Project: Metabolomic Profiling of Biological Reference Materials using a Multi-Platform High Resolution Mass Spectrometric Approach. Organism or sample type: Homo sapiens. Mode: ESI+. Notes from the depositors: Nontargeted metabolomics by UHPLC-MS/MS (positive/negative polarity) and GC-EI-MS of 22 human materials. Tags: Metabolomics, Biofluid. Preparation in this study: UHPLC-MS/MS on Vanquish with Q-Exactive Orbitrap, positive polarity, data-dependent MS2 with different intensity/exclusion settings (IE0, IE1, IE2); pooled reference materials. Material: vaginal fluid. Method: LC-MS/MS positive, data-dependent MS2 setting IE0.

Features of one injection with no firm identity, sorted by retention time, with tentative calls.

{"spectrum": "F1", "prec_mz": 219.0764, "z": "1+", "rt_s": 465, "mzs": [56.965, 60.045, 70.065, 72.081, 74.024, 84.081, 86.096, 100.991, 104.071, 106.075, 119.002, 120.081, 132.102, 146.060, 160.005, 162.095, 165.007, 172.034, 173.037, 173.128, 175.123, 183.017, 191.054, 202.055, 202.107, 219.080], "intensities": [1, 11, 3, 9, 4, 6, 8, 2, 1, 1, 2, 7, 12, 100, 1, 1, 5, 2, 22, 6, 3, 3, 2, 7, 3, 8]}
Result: Likely formula C11H10N2O3 ([M+H]+, ion C11H11N2O3+).
Annotated peaks: 60.045 C2H6NO+ loss of C9H5NO2 | 120.081 C8H10N+ loss of C3HNO3 | 146.060 C9H8NO+ loss of C2H3NO2
Chance of each structure for C11H12N2O4 [M+H-H2O]+: Formylkynurenine, NC(CC(=O)c1ccccc1NC=O)C(=O)O 0.11 | none of these 0.89

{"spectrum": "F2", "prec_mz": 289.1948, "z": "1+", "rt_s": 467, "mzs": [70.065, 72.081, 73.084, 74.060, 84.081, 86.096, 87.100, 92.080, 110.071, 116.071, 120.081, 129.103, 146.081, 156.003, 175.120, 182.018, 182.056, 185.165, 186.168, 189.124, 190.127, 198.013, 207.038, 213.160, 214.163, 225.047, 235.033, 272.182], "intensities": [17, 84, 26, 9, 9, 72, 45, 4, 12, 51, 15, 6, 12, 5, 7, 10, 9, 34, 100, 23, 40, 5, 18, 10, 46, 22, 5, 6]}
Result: Ion formula probably C13H26N3O4+. The selected precursor is its M+1 isotope peak.

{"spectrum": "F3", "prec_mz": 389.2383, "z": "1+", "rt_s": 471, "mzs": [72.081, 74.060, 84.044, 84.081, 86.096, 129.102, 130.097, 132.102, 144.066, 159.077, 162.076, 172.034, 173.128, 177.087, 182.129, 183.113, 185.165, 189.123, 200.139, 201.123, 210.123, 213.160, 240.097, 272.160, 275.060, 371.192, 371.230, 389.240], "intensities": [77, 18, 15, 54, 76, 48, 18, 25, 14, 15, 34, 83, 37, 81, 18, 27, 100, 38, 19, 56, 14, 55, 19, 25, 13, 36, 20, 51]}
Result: Ion formula probably C17H33N4O6+. This scan alone may not settle the call.
Annotated peaks: 72.081 C4H10N+ | 74.060 C3H8NO+ | 84.044 C4H6NO+ | 84.081 C5H10N+ | 86.096 C5H12N+ | 129.102 C6H13N2O+ | 130.097 C5H12N3O+ | 132.102 C6H14NO2+ | 144.066 C6H10NO3+ | 159.077 C6H11N2O3+ | 162.076 C6H12NO4+ | 173.128 C8H17N2O2+ | 177.087 C6H13N2O4+ | 182.129 C9H16N3O+ | 183.113 C9H15N2O2+ | 185.165 C10H21N2O+ | 189.123 C8H17N2O3+ | 200.139 C9H18N3O2+ loss of C8H15NO4 | 201.123 C9H17N2O3+ loss of C8H16N2O3 | 210.123 C10H16N3O2+ loss of C7H17NO4 | 213.160 C11H21N2O2+ loss of C6H12N2O4 | 272.160 C12H22N3O4+ loss of C5H11NO2 | 389.240 C17H33N4O6+ precursor

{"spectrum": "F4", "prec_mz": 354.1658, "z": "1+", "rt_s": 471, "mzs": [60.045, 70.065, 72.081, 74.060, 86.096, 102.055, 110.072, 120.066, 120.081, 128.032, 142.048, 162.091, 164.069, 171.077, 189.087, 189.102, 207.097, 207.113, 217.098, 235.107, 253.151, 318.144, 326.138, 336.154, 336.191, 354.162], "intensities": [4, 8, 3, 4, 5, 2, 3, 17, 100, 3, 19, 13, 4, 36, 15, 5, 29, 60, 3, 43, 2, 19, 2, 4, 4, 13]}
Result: [M+H]+ of C16H23N3O6; a weak lead is Phe-Ser-Thr, CC(O)C(NC(=O)C(CO)NC(=O)C(N)Cc1ccccc1)C(=O)O or something close to it.
Annotated peaks: 70.065 C4H8N+ | 86.096 C5H12N+ | 120.066 C4H10NO3+ | 120.081 C8H10N+ | 162.091 C10H12NO+ loss of C6H12N2O5 | 171.077 C7H11N2O3+ loss of C9H13NO3 | 189.087 C7H13N2O4+ loss of C9H11NO2 | 189.102 C11H13N2O+ loss of C5H11NO5 | 207.097 C7H15N2O5+ loss of C9H9NO | 207.113 C11H15N2O2+ loss of C5H9NO4 | 235.107 C12H15N2O3+ loss of C4H9NO3 | 318.144 C16H20N3O4+ loss of 2 H2O | 354.162 C16H24N3O6+ precursor
Chance of each structure for C16H23N3O6 [M+H]+: Phe-Ser-Thr, CC(O)C(NC(=O)C(CO)NC(=O)C(N)Cc1ccccc1)C(=O)O 0.55 | none of these 0.45

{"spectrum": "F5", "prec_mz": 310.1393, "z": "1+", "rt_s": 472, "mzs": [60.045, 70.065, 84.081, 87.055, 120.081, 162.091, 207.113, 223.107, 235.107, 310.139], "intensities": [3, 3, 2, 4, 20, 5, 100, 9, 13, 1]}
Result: Likely Ser-Phe-Gly, NC(CO)C(=O)NC(Cc1ccccc1)C(=O)NCC(=O)O or a close isomer (C14H19N3O5, [M+H]+).
Annotated peaks: 87.055 C3H7N2O+ | 120.081 C8H10N+ loss of C6H10N2O5 | 162.091 C10H12NO+ loss of C4H8N2O4 | 207.113 C11H15N2O2+ loss of C3H5NO3 | 223.107 C11H15N2O3+ loss of C3H5NO2 | 235.107 C12H15N2O3+ loss of C2H5NO2 | 310.139 C14H20N3O5+ precursor
Chance of each structure for C14H19N3O5 [M+H]+: Ser-Phe-Gly, NC(CO)C(=O)NC(Cc1ccccc1)C(=O)NCC(=O)O 0.75 | none of these 0.25

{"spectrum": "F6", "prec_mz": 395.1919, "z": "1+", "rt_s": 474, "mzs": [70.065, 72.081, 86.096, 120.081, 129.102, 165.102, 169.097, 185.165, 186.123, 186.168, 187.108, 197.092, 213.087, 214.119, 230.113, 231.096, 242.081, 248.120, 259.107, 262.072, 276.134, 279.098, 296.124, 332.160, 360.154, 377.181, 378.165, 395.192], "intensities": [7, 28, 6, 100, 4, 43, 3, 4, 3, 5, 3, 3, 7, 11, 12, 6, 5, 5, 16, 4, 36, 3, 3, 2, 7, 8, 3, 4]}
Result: [M+H]+ of C18H26N4O6; a weak lead is Phe-Gln-Thr, CC(O)C(NC(=O)C(CCC(N)=O)NC(=O)C(N)Cc1ccccc1)C(=O)O or something close to it.
Annotated peaks: 70.065 C4H8N+ | 72.081 C4H10N+ | 86.096 C5H12N+ | 120.081 C8H10N+ | 165.102 C9H13N2O+ | 185.165 C10H21N2O+ | 213.087 C9H13N2O4+ loss of C9H14N2O2 | 214.119 C9H16N3O3+ loss of C9H11NO3 | 230.113 C9H16N3O4+ loss of C9H11NO2 | 259.107 C14H15N2O3+ loss of C4H12N2O3 | 262.072 C13H12NO5+ loss of C5H15N3O | 276.134 C14H18N3O3+ loss of C4H9NO3 | 360.154 C18H22N3O5+ loss of H2O + NH3 | 377.181 C18H25N4O5+ loss of H2O | 395.192 C18H27N4O6+ precursor
Chance of each structure for C18H26N4O6 [M+H]+: Phe-Gln-Thr, CC(O)C(NC(=O)C(CCC(N)=O)NC(=O)C(N)Cc1ccccc1)C(=O)O 0.70 | none of these 0.30

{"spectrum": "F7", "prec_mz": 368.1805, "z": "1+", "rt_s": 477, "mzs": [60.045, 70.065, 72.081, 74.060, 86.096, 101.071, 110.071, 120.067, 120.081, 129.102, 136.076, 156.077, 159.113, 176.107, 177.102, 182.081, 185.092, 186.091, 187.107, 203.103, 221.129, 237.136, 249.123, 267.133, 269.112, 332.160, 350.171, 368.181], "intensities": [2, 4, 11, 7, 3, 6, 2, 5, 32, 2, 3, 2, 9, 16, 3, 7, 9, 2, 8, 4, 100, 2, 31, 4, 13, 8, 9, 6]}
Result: [M+H]+ of C17H25N3O6; a weak lead is Thr-Thr-Phe, CC(O)C(N)C(=O)NC(C(=O)NC(Cc1ccccc1)C(=O)O)C(C)O or something close to it.
Annotated peaks: 70.065 C4H8N+ | 72.081 C4H10N+ | 74.060 C3H8NO+ | 101.071 C4H9N2O+ | 120.081 C8H10N+ | 159.113 C7H15N2O2+ | 176.107 C11H14NO+ loss of C6H12N2O5 | 182.081 C9H12NO3+ loss of C8H14N2O3 | 185.092 C8H13N2O3+ loss of C9H13NO3 | 187.107 C8H15N2O3+ loss of C9H11NO3 | 221.129 C12H17N2O2+ loss of C5H9NO4 | 249.123 C13H17N2O3+ loss of C4H9NO3 | 269.112 C12H17N2O5+ loss of C5H9NO | 332.160 C17H22N3O4+ loss of 2 H2O | 350.171 C17H24N3O5+ loss of H2O | 368.181 C17H26N3O6+ precursor

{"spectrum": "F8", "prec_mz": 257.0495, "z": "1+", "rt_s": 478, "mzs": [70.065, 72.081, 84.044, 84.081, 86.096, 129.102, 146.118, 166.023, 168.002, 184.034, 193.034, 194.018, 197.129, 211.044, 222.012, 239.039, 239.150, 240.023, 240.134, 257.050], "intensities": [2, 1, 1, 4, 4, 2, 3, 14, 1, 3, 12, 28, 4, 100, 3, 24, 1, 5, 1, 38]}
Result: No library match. No formula scored well. Precursor loses H2O to 239.039, CH2O2 to 211.044, CH2O2 + H2O to 193.034.

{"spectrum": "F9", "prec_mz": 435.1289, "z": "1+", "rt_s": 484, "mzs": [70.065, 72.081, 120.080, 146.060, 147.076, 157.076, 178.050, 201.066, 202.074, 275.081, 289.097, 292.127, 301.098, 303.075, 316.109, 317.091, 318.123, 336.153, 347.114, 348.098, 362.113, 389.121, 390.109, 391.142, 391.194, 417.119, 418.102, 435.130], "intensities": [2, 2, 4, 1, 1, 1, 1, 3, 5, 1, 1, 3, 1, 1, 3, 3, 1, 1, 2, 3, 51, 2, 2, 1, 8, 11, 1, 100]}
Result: Ion formula probably C22H19N4O6+.
Annotated peaks: 120.080 C8H10N+ | 201.066 C11H9N2O2+ | 316.109 C19H14N3O2+ loss of C3H5NO4 | 347.114 C19H15N4O3+ loss of C3H4O3 | 348.098 C19H14N3O4+ loss of C3H5NO2 | 362.113 C20H16N3O4+ loss of C2H3NO2 | 417.119 C22H17N4O5+ loss of H2O | 435.130 C22H19N4O6+ precursor

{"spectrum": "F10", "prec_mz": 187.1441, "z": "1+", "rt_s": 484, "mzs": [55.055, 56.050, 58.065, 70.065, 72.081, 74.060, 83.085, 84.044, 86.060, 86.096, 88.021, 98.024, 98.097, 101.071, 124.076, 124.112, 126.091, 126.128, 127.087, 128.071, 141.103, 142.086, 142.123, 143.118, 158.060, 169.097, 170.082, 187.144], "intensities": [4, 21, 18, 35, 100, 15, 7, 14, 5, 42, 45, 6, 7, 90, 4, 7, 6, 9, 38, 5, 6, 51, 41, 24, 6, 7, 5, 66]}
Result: Ion formula probably C9H19N2O2+.
Annotated peaks: 55.055 C4H7+ loss of C5H12N2O2 | 56.050 C3H6N+ loss of C6H13NO2 | 58.065 C3H8N+ loss of C6H11NO2 | 70.065 C4H8N+ loss of C5H11NO2 | 72.081 C4H10N+ loss of C5H9NO2 | 74.060 C3H8NO+ loss of C6H11NO | 83.085 C6H11+ loss of C3H8N2O2 | 84.044 C4H6NO+ loss of C5H13NO | 86.060 C4H8NO+ loss of C5H11NO | 86.096 C5H12N+ loss of C4H7NO2 | 98.024 C4H4NO2+ loss of C5H15N | 98.097 C6H12N+ loss of C3H7NO2 | 101.071 C4H9N2O+ loss of C5H10O | 124.076 C7H10NO+ loss of C2H9NO | 124.112 C8H14N+ loss of CH5NO2 | 126.091 C7H12NO+ loss of C2H7NO | 126.128 C8H16N+ loss of CH3NO2 | 127.087 C6H11N2O+ loss of C3H8O | 128.071 C6H10NO2+ loss of C3H9N | 141.103 C7H13N2O+ loss of C2H6O | 142.086 C7H12NO2+ loss of C2H7N | 142.123 C8H16NO+ loss of CH3NO | 143.118 C7H15N2O+ loss of C2H4O | 187.144 C9H19N2O2+ precursor

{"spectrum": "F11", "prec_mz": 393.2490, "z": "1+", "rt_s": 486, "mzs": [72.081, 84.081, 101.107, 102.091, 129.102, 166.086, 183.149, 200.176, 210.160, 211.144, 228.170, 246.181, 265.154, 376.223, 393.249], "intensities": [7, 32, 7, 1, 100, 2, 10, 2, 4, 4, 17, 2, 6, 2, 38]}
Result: [M+H]+ of C20H32N4O4; a weak lead is Lys-Val-Phe, CC(C)C(NC(=O)C(N)CCCCN)C(=O)NC(Cc1ccccc1)C(=O)O or something close to it.
Annotated peaks: 72.081 C4H10N+ | 84.081 C5H10N+ | 101.107 C5H13N2+ | 129.102 C6H13N2O+ | 183.149 C10H19N2O+ | 211.144 C11H19N2O2+ loss of C9H14N2O2 | 228.170 C11H22N3O2+ loss of C9H11NO2 | 265.154 C14H21N2O3+ loss of C6H12N2O | 393.249 C20H33N4O4+ precursor
Chance of each structure for C20H32N4O4 [M+H]+: Lys-Val-Phe, CC(C)C(NC(=O)C(N)CCCCN)C(=O)NC(Cc1ccccc1)C(=O)O 0.66 | none of these 0.34

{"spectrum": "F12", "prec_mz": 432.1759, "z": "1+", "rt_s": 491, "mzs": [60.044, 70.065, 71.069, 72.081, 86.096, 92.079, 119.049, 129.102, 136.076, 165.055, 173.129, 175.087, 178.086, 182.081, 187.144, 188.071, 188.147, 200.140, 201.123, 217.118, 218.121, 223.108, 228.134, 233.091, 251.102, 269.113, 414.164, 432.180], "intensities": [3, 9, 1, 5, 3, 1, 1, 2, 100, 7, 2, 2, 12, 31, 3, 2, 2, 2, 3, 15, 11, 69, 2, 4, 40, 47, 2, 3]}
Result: [M+H]+ of C21H25N3O7; a weak lead is Tyr-Ser-Tyr, NC(Cc1ccc(O)cc1)C(=O)NC(CO)C(=O)NC(Cc1ccc(O)cc1)C(=O)O or something close to it.
Annotated peaks: 70.065 C4H8N+ | 72.081 C4H10N+ | 136.076 C8H10NO+ | 165.055 C9H9O3+ | 178.086 C10H12NO2+ | 182.081 C9H12NO3+ | 217.118 C9H17N2O4+ | 223.108 C11H15N2O3+ | 251.102 C12H15N2O4+ loss of C9H11NO3 | 269.113 C12H17N2O5+ loss of C9H9NO2 | 432.180 C21H26N3O7+ precursor
Chance of each structure for C21H25N3O7 [M+H]+: Tyr-Ser-Tyr, NC(Cc1ccc(O)cc1)C(=O)NC(CO)C(=O)NC(Cc1ccc(O)cc1)C(=O)O 0.60 | Ser-Tyr-Tyr, NC(CO)C(=O)NC(Cc1ccc(O)cc1)C(=O)NC(Cc1ccc(O)cc1)C(=O)O 0.04 | none of these 0.36

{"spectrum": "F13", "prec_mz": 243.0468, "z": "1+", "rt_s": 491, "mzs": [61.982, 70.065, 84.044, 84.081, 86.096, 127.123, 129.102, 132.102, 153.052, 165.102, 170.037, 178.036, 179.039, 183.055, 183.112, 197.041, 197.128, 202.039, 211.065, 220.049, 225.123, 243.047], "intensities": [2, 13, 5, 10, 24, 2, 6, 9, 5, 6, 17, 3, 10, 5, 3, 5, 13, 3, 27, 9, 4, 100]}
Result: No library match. No formula scored well. Precursor loses CH2O2 to 197.041.

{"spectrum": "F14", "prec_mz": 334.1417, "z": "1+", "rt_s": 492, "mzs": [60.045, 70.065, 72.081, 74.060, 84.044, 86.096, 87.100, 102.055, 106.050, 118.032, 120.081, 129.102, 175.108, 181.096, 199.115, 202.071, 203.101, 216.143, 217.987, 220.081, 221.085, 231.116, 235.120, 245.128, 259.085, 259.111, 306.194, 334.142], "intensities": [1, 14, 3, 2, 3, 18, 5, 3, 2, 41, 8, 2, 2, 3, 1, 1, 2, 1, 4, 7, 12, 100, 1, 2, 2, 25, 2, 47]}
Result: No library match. No formula scored well. Precursor loses C2H5NO2 to 259.111. By mass alone: 120.081 C8H10N+, 86.096 C5H12N+, 70.065 C4H8N+. Often a marker: 86.096 (leucine or isoleucine immonium); isomers are possible.

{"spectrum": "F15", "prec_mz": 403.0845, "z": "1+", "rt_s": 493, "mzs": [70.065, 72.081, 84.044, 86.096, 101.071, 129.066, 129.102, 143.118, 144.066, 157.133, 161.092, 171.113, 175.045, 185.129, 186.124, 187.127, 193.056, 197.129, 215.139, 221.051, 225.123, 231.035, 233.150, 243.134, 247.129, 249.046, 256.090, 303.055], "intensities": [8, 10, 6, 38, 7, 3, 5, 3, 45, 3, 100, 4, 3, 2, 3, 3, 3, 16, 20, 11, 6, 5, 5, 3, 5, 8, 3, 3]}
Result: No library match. No formula scored well. By mass alone: 161.092 C6H13N2O3+, 144.066 C6H10NO3+, 101.071 C4H9N2O+, 86.096 C5H12N+, 84.044 C4H6NO+, 72.081 C4H10N+, 70.065 C4H8N+. Often a marker: 86.096 (leucine or isoleucine immonium); isomers are possible.
